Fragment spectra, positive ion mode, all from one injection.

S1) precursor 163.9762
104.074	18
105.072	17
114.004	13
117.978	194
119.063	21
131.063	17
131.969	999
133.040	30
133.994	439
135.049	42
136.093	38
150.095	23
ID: Reads as inorganic or metal-containing ion. A better scan would help confirm this. Confidence 0.68. It comes off at 16.9 min.

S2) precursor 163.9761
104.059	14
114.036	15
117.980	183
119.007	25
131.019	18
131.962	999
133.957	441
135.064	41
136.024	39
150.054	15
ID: Reads as iron adduct ion (FeC3H8O4+). A better scan would help confirm this. Confidence 0.82. It comes off at 17.0 min.

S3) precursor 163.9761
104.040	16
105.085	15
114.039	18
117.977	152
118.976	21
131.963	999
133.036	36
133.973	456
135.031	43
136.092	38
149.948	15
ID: Reads as inorganic or metal-containing ion. A better scan would help confirm this. Confidence 0.71. It comes off at 16.8 min.

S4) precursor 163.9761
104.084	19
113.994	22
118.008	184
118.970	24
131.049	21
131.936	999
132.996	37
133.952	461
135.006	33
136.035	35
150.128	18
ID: Reads as inorganic or metal-containing ion. A better scan would help confirm this. Confidence 0.66. It comes off at 17.0 min.

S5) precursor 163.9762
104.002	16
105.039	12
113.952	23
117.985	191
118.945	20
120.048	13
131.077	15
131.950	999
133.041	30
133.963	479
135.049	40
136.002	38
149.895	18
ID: Reads as inorganic or metal-containing ion. A better scan would help confirm this. Confidence 0.67. It comes off at 17.0 min.

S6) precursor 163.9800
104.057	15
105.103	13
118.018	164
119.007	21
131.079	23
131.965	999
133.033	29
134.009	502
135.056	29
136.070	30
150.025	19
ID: Reads as inorganic or metal-containing ion. A better scan would help confirm this. Confidence 0.78. It comes off at 17.0 min.

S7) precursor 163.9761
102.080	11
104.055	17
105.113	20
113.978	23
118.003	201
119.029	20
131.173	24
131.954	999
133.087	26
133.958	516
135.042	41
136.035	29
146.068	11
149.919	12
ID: Reads as inorganic or metal-containing ion. A better scan would help confirm this. Confidence 0.67. It comes off at 17.1 min.

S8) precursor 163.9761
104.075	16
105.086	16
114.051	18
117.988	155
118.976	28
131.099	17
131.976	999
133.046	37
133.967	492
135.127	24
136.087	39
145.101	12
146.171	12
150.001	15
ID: Reads as inorganic or metal-containing ion. Confidence 0.80. It comes off at 17.0 min.

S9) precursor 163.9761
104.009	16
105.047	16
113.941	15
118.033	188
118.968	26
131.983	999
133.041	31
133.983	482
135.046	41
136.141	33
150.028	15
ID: Reads as inorganic or metal-containing ion. A better scan would help confirm this. Confidence 0.78. It comes off at 17.0 min.

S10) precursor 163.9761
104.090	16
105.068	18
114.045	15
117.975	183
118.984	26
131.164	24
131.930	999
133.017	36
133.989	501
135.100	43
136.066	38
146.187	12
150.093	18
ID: Reads as inorganic or metal-containing ion. A better scan would help confirm this. Confidence 0.68. It comes off at 16.8 min.

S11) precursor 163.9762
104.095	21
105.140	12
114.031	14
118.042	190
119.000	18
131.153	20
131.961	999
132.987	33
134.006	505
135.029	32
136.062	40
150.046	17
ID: Reads as iron adduct ion (FeC3H8O4+). A better scan would help confirm this. Confidence 0.86. It comes off at 16.9 min.

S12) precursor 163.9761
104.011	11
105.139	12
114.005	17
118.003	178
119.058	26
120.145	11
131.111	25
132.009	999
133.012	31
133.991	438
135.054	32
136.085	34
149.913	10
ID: Reads as inorganic or metal-containing ion. A better scan would help confirm this. Confidence 0.76. It comes off at 16.9 min.

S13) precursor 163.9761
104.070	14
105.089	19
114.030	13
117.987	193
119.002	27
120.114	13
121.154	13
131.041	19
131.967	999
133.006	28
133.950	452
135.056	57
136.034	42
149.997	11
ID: Reads as inorganic or metal-containing ion. A better scan would help confirm this. Confidence 0.71. It comes off at 16.9 min.

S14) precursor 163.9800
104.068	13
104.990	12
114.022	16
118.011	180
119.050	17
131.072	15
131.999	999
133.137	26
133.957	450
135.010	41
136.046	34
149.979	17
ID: Reads as inorganic or metal-containing ion. A better scan would help confirm this. Confidence 0.78. It comes off at 16.9 min.

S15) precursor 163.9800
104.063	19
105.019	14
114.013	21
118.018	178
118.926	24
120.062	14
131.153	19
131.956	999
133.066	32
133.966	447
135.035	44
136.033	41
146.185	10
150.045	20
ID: Reads as inorganic or metal-containing ion. A better scan would help confirm this. Confidence 0.78. It comes off at 16.8 min.

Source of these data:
Instrument: LTQ Orbitrap Velos (Thermo Scientific)
Run details: run type: pooled QC
Dataset: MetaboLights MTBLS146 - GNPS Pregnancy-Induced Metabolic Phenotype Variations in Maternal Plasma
Keywords: Homo sapiens
Accession: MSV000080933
